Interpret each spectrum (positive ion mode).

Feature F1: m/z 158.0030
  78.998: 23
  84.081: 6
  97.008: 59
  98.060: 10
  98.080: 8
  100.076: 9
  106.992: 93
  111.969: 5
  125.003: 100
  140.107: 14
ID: No formula scored well. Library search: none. Retention 0.7 min.

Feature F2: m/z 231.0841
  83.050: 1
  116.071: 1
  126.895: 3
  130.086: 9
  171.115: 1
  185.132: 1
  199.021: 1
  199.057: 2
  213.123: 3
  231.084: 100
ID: No formula scored well. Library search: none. Retention 0.7 min.

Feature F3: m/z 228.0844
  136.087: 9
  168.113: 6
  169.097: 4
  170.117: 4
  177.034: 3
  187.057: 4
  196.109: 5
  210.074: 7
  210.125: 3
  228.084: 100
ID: Best ion formula, uncertain: C8H15NNaO5+. This spectrum alone may not be enough to confirm it. Retention 0.7 min.

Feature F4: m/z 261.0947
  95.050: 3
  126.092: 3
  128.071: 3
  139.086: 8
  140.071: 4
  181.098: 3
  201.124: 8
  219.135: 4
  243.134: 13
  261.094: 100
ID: By mass alone: 140.071 C7H10NO2+, 128.071 C6H10NO2+, 126.092 C7H12NO+, 95.050 C6H7O+. No formula scored well. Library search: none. Retention 0.7 min.

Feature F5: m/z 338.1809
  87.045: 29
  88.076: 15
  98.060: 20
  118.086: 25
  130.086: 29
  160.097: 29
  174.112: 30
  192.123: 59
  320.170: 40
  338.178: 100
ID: Precursor loses C6H10O4 to 192.123. By mass alone: 160.097 C7H14NO3+, 130.086 C6H12NO2+, 118.086 C5H12NO2+, 98.060 C5H8NO+, 88.076 C4H10NO+, 87.045 C4H7O2+. No formula scored well. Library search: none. Retention 0.7 min.

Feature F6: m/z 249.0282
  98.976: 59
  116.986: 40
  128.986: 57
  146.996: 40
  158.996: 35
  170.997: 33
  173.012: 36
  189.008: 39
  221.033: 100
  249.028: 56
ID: Probably not a sample metabolite as such: calcium adduct ion, CaC7H13O7+. Retention 0.7 min.

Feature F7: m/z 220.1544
  85.029: 19 = C4H5O2+ (loss of C6H17NO2)
  99.044: 21 = C5H7O2+ (loss of C5H15NO2)
  102.092: 15 = C5H12NO+ (loss of C5H10O3)
  128.071: 23
  132.102: 20 = C6H14NO2+ (loss of C4H8O2)
  148.062: 15
  196.933: 16
  196.969: 35
  214.979: 15
  220.154: 100 = C10H22NO4+ precursor
ID: Best ion formula, uncertain: C10H22NO4+. Retention 0.7 min.

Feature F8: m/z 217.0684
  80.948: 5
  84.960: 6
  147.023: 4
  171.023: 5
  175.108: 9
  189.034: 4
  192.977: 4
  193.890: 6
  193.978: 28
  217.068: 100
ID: Likely inorganic or metal-containing ion. This scan alone may not settle the call. Retention 0.7 min.

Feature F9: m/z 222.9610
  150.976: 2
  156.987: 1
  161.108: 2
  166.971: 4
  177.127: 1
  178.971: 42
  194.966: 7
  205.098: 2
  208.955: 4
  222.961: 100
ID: Likely inorganic or metal-containing ion. This scan alone may not settle the call. Retention 0.8 min.

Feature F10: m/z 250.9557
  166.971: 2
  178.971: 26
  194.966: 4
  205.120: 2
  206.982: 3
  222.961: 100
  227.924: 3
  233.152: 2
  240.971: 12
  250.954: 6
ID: Likely inorganic or metal-containing ion. Retention 0.8 min.

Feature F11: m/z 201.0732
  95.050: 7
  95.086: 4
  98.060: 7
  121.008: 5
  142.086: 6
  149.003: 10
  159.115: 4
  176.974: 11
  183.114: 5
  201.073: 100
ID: By mass alone: 98.060 C5H8NO+. No formula scored well. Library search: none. Retention 0.8 min.

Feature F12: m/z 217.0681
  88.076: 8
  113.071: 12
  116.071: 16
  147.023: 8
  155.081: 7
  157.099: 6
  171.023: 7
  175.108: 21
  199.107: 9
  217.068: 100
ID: By mass alone: 113.071 C5H9N2O+. No formula scored well. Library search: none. Retention 0.9 min.

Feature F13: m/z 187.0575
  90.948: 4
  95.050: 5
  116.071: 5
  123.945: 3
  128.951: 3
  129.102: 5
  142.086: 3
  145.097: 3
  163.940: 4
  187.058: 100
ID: No formula scored well. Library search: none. Retention 0.9 min.

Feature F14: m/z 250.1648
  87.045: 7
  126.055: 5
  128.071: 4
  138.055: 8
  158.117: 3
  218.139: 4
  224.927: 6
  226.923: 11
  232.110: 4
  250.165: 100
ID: Precursor loses CH4O to 218.139. By mass alone: 87.045 C4H7O2+. No formula scored well. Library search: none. Retention 1.0 min.

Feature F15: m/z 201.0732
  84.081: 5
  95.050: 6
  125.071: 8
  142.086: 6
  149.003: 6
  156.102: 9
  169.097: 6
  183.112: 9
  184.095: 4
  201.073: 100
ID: By mass alone: 125.071 C6H9N2O+. No formula scored well. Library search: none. Retention 1.0 min.

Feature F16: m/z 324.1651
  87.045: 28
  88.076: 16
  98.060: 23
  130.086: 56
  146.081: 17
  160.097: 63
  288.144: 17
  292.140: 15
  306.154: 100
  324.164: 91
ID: Precursor loses CH4O to 292.140, 2 H2O to 288.144. By mass alone: 146.081 C6H12NO3+, 130.086 C6H12NO2+, 98.060 C5H8NO+, 88.076 C4H10NO+, 87.045 C4H7O2+. No formula scored well. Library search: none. Retention 1.0 min.

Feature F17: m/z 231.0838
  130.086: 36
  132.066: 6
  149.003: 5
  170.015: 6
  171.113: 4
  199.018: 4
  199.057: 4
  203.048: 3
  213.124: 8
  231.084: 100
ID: Best ion formula, uncertain: C8H16NaO6+. This spectrum alone may not be enough to confirm it. Retention 1.0 min.

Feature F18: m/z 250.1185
  84.045: 3 = C4H6NO+ (loss of C8H10N2O2)
  104.107: 3
  111.044: 3 = C6H7O2+ (loss of C6H9N3O)
  126.055: 2
  128.071: 2
  138.055: 6 = C7H8NO2+ (loss of C5H8N2O)
  224.927: 8
  226.923: 13
  232.108: 59 = C12H14N3O2+ (loss of H2O)
  250.119: 100 = C12H16N3O3+ precursor
ID: Best ion formula, uncertain: C12H16N3O3+. Retention 1.1 min.

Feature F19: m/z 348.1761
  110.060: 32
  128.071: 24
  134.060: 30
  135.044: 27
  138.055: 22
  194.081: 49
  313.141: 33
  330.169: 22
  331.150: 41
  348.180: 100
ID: Precursor loses NH3 to 331.150, H2O + NH3 to 313.141. Formula candidates: C14H26N3O7+ 0.91. Top candidate: [M+H]+ of C14H25N3O7. Assuming C14H26N3O7+: peaks explained: 331.150 C14H23N2O7+, 313.141 C14H21N2O6+, 138.055 C7H8NO2+, 135.044 C8H7O2+, 134.060 C8H8NO+, 128.071 C6H10NO2+, 110.060 C6H8NO+. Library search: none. Retention 1.1 min.

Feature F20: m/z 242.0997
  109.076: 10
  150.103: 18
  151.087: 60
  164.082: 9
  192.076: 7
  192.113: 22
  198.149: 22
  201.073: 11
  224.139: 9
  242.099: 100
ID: By mass alone: 150.103 C8H12N3+, 109.076 C6H9N2+. No formula scored well. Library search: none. Retention 1.1 min.

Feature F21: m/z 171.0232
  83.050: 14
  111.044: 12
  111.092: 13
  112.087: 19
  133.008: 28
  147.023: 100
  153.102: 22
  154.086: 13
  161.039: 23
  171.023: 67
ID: By mass alone: 111.044 C6H7O2+, 83.050 C5H7O+. No formula scored well. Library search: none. Retention 1.1 min.

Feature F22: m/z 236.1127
  84.045: 17 = C4H6NO+ (loss of C5H12O5)
  98.060: 16 = C5H8NO+ (loss of C4H10O5)
  118.050: 7 = C4H8NO3+ (loss of C5H10O3)
  126.055: 49 = C6H8NO2+ (loss of C3H10O4)
  138.055: 100 = C7H8NO2+ (loss of C2H10O4)
  144.066: 26 = C6H10NO3+ (loss of C3H8O3)
  146.060: 24 = C9H8NO+ (loss of H10O5)
  168.065: 20 = C8H10NO3+ (loss of CH8O3)
  186.076: 18 = C8H12NO4+ (loss of CH6O2)
  204.087: 16 = C8H14NO5+ (loss of CH4O)
ID: Likely Methyl 2-acetamido-2-deoxy-glucopyranoside, COC1OC(CO)C(O)C(O)C1NC(C)=O or a close isomer (C9H17NO6, [M+H]+). Likely class: Organooxygen compounds. Retention 1.1 min.

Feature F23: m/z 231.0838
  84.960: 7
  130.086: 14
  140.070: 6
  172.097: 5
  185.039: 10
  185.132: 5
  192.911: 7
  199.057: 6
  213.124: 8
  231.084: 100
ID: Best ion formula, uncertain: C8H16NaO6+. This spectrum alone may not be enough to confirm it. Retention 1.1 min.

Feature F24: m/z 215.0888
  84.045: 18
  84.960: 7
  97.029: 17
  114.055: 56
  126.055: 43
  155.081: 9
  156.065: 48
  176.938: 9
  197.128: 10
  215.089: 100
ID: No formula scored well. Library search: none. Retention 1.1 min.

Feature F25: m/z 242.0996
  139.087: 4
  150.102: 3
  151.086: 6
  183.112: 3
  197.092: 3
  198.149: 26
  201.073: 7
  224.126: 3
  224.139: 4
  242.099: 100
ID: Best ion formula, uncertain: C9H17NNaO5+. This scan alone may not settle the call. Retention 1.2 min.

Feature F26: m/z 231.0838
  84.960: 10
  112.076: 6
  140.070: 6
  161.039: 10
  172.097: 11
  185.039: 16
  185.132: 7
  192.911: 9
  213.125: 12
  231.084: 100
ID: Best ion formula, uncertain: C8H16NaO6+. This spectrum alone may not be enough to confirm it. Retention 1.2 min.

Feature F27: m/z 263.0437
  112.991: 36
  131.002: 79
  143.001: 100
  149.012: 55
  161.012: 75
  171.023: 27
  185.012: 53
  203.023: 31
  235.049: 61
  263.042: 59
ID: Likely metal adduct ion. Retention 1.2 min.

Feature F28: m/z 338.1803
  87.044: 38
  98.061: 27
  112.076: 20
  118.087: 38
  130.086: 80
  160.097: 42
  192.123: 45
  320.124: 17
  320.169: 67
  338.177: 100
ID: Precursor loses C6H10O4 to 192.123. By mass alone: 160.097 C7H14NO3+, 130.086 C6H12NO2+, 118.087 C5H12NO2+, 112.076 C6H10NO+, 98.061 C5H8NO+, 87.044 C4H7O2+. No formula scored well. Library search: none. Retention 1.2 min.

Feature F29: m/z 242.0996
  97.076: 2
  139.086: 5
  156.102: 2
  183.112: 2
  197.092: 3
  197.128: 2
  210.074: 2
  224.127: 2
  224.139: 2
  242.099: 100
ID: Best ion formula, uncertain: C9H17NNaO5+. Another ion of the same compound would help confirm this. Retention 1.3 min.

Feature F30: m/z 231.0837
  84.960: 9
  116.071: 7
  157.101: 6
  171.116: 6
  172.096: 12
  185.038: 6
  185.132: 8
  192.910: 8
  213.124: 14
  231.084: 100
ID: No formula scored well. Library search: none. Retention 1.3 min.

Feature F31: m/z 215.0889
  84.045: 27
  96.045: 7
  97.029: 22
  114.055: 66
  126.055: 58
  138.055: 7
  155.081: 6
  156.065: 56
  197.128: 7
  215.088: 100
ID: Best ion formula, uncertain: C8H16NaO5+. This scan alone may not settle the call. Much of the strong signal is not assigned to this ion. Retention 1.3 min.

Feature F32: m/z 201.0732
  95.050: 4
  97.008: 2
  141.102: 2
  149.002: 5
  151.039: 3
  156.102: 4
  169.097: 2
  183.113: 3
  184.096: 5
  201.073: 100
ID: No formula scored well. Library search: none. Retention 1.4 min.

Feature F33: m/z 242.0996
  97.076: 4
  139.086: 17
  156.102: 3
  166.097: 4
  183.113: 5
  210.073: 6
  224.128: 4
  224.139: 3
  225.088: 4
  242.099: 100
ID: Best ion formula, uncertain: C9H17NNaO5+. Another ion of the same compound would help confirm this. Retention 1.4 min.

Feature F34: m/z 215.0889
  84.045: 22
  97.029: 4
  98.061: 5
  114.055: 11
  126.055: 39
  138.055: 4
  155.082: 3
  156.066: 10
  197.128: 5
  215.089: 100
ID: Best ion formula, uncertain: C8H16NaO5+. This scan alone may not settle the call. Retention 1.4 min.

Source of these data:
Source given for the study: environmental samples
Acquired on: Q Exactive
Preparation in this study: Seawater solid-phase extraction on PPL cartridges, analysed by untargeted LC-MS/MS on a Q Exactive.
Extract: PPL solid-phase extraction
Material: coastal sea water DOM
Dataset: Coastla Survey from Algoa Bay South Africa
